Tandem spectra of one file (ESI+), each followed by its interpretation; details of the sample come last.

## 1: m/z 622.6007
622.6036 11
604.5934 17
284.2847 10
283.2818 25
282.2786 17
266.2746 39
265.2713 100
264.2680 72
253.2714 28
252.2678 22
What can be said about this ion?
Mass differences fit H2O to 604.5934. RT 3628 s.

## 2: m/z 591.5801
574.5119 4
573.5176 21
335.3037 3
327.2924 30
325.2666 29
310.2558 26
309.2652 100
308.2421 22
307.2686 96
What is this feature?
Ion formula probably C38H75N2O2+. RT 3646 s.

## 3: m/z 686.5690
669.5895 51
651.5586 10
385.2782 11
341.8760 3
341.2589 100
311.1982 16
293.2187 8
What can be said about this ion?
Composition C43H76NO5+; not identified further. A better scan would help confirm this. RT 3654 s.

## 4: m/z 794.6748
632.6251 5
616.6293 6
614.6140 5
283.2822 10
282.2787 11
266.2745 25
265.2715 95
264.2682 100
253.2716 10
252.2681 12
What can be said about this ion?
Ion formula probably C48H90NO7+. The selected precursor is its M+2 isotope peak. RT 3662 s.

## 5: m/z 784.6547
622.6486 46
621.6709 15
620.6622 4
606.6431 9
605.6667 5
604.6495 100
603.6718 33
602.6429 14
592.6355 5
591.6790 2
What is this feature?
Tentatively the lipid HexCer 40:2;O2 (C46H87NO8, [M+H]+). The selected precursor is its M+2 isotope peak. RT 3623 s.

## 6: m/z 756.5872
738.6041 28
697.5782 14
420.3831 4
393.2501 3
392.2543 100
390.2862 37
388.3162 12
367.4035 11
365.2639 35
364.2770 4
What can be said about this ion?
Ion formula probably C43H83NO7P+. A better scan would help confirm this. RT 3655 s.

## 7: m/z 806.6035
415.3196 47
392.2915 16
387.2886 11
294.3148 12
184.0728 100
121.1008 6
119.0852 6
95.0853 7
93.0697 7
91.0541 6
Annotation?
Ion formula probably C47H85NO7P+. RT 3651 s.
Fragment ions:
  91.0541 C7H7+
  93.0697 C7H9+
  95.0853 C7H11+
  119.0852 C9H11+
  121.1008 C9H13+
  184.0728 C5H15NO4P+
  294.3148 C20H40N+
  387.2886 C25H39O3+
  392.2915 C20H43NO4P+
  415.3196 C27H43O3+

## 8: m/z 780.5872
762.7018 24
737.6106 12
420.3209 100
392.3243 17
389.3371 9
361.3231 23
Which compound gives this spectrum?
Ion formula probably C45H83NO7P+. Class: Glycerophospholipids. RT 3643 s.
Fragment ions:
  420.3209 C26H44O4+•

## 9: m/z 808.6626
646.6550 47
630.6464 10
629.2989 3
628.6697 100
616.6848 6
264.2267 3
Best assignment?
Composition C48H90NO8+; not identified further. A better scan would help confirm this. RT 3620 s.

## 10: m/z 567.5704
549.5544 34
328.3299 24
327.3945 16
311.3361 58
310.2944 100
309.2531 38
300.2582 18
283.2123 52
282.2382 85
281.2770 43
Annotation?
Ion formula probably C36H73N2O2+. The selected precursor is its M+2 isotope peak. RT 3607 s.

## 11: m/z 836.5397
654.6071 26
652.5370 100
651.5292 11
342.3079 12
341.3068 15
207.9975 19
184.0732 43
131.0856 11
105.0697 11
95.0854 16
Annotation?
Ion formula probably C46H79NO10P+. RT 3652 s.

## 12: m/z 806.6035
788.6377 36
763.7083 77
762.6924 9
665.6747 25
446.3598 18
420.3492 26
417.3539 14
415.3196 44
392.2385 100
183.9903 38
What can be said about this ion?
Ion formula probably C47H85NO7P+. RT 3651 s.

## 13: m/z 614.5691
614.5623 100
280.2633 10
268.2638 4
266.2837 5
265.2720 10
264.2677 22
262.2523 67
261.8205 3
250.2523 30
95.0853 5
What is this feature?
Ranked ion formulas (unconfirmed): C37H76NO5+ 0.81. If C37H76NO5+: fragments: 280.2633 C18H34NO+, 268.2638 C17H34NO+, 266.2837 C18H36N+, 264.2677 C18H34N+, 262.2523 C18H32N+, 250.2523 C17H32N+, 95.0853 C7H11+. RT 3653 s.

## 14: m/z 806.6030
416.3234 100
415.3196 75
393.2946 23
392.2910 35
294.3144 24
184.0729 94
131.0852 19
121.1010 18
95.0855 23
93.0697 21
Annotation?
Ion formula probably C47H85NO7P+. Class: Glycerophospholipids. RT 3638 s.
Fragment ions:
  93.0697 C7H9+
  95.0855 C7H11+
  121.1010 C9H13+
  131.0852 C10H11+
  184.0729 C5H15NO4P+
  294.3144 C20H40N+
  392.2910 C20H43NO4P+
  415.3196 C27H43O3+

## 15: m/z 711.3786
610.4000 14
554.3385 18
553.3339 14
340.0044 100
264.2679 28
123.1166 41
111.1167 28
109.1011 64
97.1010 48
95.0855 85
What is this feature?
Small ions: 123.1166 C9H15+, 111.1167 C8H15+, 109.1011 C8H13+, 97.1010 C7H13+, 95.0855 C7H11+. RT 3644 s.

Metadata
Organism or sample type: Mus musculus
Instrument: LTQ Orbitrap Velos
Study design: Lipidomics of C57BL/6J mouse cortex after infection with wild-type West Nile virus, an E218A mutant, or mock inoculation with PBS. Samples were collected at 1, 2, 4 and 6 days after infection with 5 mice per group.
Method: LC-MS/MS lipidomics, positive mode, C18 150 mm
Treatment: West Nile virus E218A mutant
Material: brain cortex
Time: 4 days
Strain: C57BL/6J
Extract: MPLEx chloroform/methanol, lipid phase
Study: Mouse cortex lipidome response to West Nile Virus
Tags: omics, lipidomics, WNV
